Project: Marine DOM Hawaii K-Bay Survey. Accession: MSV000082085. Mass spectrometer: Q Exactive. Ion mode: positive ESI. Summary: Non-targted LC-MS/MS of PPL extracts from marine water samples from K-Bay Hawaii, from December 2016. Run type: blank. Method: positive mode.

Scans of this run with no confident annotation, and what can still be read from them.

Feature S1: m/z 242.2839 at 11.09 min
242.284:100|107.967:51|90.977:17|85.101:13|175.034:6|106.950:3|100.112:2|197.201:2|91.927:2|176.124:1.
Ion formula C16H36N+; adduct and structure open. A better scan would help confirm this.

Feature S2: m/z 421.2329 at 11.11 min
421.233:100 <C18H39NaO7P+ (precursor)>|89.060:82 <C4H9O2+>|171.138:45 <C10H19O2+>|133.086:44 <C6H13O3+>|149.024:41|195.123:38|146.982:37 <C2H5NaO4P+>|321.143:36 <C12H27NaO6P+>|172.141:35|90.977:31|85.101:24 <C6H13+>|80.948:21|127.112:17 <C8H15O+>|377.325:17|216.923:16|158.964:16|226.952:15|221.055:14 <C6H15NaO5P+>.
[M+Na]+ of C18H39O7P; best candidate, uncertain: Tri(butoxyethyl)phosphate, CCCCOCCOP(=O)(OCCOCCCC)OCCOCCCC. A better scan would help confirm this.
Candidates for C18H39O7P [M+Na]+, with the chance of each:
Tri(butoxyethyl)phosphate, CCCCOCCOP(=O)(OCCOCCCC)OCCOCCCC: 54%
not listed: 46%

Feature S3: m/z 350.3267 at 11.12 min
89.060:100|151.097:97 <C6H15O4+>|133.086:23|85.101:19 <C6H13+>|152.100:8|129.987:7|333.302:6 <C19H41O4+ (NH3 lost)>|107.070:6 <C4H11O3+>|90.063:5|334.304:2.
[M+NH4]+ of C19H40O4; a weak lead is 2-[2-(2-tridecoxyethoxy)ethoxy]ethanol, CCCCCCCCCCCCCOCCOCCOCCO or something close to it. Class: Organooxygen compounds.
Candidates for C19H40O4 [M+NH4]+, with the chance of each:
2-[2-(2-tridecoxyethoxy)ethoxy]ethanol, CCCCCCCCCCCCCOCCOCCOCCO: 56%
2-[2-[2-(11-methyldodecoxy)ethoxy]ethoxy]ethanol, CC(C)CCCCCCCCCCOCCOCCOCCO: 7%
not listed: 37%
